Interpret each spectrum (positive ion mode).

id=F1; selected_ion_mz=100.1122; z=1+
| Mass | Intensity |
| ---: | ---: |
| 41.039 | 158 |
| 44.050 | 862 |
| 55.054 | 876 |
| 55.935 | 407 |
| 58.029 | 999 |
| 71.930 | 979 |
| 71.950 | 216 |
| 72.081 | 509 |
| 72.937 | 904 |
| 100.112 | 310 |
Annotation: Ion C6H14N+, likely [M+H]+ of C6H13N; structure open.

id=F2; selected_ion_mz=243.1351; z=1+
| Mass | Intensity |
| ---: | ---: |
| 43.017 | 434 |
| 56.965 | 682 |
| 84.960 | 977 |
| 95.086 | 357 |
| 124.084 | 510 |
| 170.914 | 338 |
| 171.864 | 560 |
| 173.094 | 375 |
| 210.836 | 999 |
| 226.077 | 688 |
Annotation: Fragments with one fitting formula: 95.086 C7H11+, 43.017 C2H3O+. No confident formula. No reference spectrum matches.

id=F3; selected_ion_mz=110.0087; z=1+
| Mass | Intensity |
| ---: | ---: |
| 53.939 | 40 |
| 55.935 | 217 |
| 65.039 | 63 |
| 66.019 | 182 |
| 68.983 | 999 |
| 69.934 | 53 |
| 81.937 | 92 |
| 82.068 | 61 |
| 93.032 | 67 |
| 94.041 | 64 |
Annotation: Reads as inorganic or metal-containing ion. (p = 0.80).

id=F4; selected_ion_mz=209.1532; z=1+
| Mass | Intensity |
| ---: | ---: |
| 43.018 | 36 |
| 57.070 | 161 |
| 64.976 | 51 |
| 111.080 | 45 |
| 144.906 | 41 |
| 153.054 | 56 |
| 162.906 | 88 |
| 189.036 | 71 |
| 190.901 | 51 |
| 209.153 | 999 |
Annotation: Ion formula probably C13H21O2+.

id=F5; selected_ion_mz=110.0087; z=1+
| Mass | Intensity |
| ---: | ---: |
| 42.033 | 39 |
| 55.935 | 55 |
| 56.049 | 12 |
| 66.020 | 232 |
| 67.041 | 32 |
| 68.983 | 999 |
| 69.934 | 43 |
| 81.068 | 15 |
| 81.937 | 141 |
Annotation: Reads as inorganic or metal-containing ion. (p = 0.80).

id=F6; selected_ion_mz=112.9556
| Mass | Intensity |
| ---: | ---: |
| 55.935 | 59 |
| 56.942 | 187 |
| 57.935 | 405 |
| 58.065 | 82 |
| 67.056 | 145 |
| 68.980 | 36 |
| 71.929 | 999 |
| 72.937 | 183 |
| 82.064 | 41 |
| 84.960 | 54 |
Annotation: Reads as inorganic or metal-containing ion. (p = 0.80).

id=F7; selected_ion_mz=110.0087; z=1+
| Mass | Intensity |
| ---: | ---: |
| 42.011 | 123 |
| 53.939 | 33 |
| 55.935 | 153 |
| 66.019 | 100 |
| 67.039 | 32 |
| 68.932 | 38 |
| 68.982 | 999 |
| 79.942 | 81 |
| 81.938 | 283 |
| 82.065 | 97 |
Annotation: Reads as inorganic or metal-containing ion. (p = 0.80).

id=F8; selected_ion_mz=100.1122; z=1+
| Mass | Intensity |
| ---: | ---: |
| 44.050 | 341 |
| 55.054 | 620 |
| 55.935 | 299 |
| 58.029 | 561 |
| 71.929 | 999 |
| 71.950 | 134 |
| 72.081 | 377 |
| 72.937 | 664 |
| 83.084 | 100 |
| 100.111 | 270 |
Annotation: Ion C6H14N+, likely [M+H]+ of C6H13N; structure open. Much of the strong signal is not assigned to this ion.

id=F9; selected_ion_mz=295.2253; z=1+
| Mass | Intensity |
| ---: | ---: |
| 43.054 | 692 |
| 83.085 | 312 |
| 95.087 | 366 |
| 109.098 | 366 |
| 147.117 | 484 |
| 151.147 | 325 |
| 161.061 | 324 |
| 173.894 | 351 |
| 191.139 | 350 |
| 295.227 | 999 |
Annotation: Ion formula probably C18H31O3+.

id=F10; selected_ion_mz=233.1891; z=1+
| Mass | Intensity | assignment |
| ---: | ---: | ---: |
| 55.055 | 74 | C4H7+ |
| 57.070 | 307 | C4H9+ |
| 68.934 | 80 |  |
| 71.086 | 62 | C5H11+ |
| 145.857 | 72 |  |
| 168.866 | 93 |  |
| 177.125 | 123 |  |
| 192.938 | 68 |  |
| 217.157 | 332 | C15H21O+ loss of CH4 |
| 233.189 | 999 | precursor |
Annotation: Ion formula probably C16H25O+. (p = 0.83).

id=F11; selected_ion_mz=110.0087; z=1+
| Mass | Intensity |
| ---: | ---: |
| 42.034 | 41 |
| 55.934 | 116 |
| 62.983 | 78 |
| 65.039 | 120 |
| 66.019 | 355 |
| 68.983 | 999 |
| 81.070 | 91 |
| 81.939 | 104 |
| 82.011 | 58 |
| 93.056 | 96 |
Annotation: Reads as inorganic or metal-containing ion. (p = 0.80).

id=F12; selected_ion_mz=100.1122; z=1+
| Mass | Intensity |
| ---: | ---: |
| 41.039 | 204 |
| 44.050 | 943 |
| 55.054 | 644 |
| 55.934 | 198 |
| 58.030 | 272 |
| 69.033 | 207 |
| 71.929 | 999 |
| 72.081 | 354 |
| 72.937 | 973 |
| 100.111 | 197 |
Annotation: Ion C6H14N+, likely [M+H]+ of C6H13N; structure open.

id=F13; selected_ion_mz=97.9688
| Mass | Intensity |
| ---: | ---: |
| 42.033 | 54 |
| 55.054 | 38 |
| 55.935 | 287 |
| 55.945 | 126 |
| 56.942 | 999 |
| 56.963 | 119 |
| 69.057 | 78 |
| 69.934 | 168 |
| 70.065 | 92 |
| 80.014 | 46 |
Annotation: Reads as inorganic or metal-containing ion. (p = 0.80).

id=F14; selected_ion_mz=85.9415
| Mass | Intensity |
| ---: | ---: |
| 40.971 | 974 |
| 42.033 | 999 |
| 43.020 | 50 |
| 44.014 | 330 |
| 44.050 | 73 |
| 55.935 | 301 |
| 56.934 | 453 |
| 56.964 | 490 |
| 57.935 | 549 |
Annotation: No confident formula. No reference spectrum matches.

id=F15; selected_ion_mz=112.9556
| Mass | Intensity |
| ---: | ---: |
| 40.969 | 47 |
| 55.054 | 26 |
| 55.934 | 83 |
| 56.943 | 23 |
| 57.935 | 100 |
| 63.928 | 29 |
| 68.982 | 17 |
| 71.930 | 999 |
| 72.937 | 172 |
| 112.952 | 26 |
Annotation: Reads as inorganic or metal-containing ion. (p = 0.80).

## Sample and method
Organism or sample type: Homo sapiens
Mass spectrometer: 6545 Q-TOF LC/MS
Study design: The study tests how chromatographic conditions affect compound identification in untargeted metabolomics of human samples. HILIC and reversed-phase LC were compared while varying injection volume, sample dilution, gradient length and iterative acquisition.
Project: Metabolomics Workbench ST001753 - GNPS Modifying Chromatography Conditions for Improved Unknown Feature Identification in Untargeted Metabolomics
